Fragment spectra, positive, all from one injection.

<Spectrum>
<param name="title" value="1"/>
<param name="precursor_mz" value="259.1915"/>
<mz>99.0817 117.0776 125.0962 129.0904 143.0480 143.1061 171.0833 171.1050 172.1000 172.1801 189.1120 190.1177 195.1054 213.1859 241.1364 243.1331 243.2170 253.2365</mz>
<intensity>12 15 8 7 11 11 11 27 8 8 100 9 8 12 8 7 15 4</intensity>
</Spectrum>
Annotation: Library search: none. Ranked ion formulas (unconfirmed): C14H27O4+ 0.32; C15H23N4+ 0.08. Neutral losses: CH2O2 to 213.1859. Low-mass fragments fit 172.1801 C9H22N3+. Eluted at 5.5 min.

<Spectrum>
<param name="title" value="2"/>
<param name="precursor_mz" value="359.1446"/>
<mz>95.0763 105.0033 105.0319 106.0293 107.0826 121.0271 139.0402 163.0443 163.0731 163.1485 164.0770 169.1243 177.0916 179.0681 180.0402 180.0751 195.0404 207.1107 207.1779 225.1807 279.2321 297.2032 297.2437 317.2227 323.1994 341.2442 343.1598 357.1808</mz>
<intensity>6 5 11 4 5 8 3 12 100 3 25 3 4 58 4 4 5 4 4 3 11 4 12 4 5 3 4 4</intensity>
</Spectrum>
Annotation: The ion is C20H23O6+. This scan alone may not settle the call. Much of the strong signal is not assigned to this ion. Eluted at 6.3 min.

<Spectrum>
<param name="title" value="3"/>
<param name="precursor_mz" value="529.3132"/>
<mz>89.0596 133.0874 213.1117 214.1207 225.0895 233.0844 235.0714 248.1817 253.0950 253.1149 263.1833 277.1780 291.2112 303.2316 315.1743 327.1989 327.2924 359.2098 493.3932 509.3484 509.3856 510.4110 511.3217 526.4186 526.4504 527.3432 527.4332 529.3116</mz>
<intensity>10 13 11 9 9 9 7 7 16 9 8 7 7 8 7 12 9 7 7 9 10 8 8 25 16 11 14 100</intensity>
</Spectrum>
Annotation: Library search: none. Formula: undetermined. Low-mass fragments fit 89.0596 C4H9O2+. Eluted at 6.9 min.

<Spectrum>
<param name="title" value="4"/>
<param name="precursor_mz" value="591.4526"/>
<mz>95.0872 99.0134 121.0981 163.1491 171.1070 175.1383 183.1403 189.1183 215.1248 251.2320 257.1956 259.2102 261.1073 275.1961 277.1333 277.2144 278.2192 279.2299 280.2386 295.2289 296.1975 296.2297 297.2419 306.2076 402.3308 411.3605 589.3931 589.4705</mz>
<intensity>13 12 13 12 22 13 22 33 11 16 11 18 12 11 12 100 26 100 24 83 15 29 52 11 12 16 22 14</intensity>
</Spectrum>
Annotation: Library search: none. Formula: undetermined. Low-mass fragments fit 163.1491 C12H19+, 95.0872 C7H11+. Eluted at 7.4 min.

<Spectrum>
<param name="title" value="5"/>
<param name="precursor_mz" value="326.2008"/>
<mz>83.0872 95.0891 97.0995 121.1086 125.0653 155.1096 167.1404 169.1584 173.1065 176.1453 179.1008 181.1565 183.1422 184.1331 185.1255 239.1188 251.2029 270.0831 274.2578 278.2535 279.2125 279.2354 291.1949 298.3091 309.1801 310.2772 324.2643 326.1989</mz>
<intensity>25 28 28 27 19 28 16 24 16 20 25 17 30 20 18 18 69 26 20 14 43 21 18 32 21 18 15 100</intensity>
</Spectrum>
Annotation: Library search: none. Formula: undetermined. Low-mass fragments fit 97.0995 C7H13+, 83.0872 C6H11+. Eluted at 7.5 min.

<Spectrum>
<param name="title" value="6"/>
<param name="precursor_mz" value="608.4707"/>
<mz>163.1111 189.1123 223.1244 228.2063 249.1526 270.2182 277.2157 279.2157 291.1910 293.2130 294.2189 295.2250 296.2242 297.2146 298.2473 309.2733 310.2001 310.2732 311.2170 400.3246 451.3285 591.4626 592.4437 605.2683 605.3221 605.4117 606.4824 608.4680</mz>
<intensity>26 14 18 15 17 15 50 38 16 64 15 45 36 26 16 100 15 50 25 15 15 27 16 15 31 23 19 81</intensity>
<ann>"C11H15O+" "C9H17O4+" "" "" "" "" "C18H29O2+" "C14H31O5+" "" "C18H29O3+" "" "C18H31O3+" "C17H30NO3+" "" "" "" "C17H28NO4+" "C19H36NO2+" "" "" "C23H47O8+ loss of C9H19NO" "" "C31H62NO9+ loss of CH4" "" "" "" "" "precursor"</ann>
</Spectrum>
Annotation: Best ion formula, uncertain: C32H66NO9+. Another ion of the same compound would help confirm this. Confidence 0.60. Eluted at 7.7 min.

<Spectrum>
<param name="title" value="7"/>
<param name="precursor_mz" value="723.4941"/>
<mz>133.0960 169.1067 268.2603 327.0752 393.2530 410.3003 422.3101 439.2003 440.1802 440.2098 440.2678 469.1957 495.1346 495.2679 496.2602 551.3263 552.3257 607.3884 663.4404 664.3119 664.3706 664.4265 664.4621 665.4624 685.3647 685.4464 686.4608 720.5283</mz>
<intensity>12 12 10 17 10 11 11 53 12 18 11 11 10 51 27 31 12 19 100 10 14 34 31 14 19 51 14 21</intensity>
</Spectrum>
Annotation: The ion is C39H73NaO8P+. Another ion of the same compound would help confirm this. Much of the strong signal is not assigned to this ion. Eluted at 9.0 min.

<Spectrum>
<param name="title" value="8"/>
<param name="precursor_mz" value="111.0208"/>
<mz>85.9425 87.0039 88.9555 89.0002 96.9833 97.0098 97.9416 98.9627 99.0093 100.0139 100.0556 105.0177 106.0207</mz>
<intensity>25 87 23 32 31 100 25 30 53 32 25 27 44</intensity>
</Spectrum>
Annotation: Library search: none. Formula: undetermined. Eluted at 10.0 min.

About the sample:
Species: Homo sapiens
Instrument: maXis
Extract: 80% methanol
Treatment: decomposition of donor body outdoors
Clinical group: deceased
Method: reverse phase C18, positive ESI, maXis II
Material: skin swab
Data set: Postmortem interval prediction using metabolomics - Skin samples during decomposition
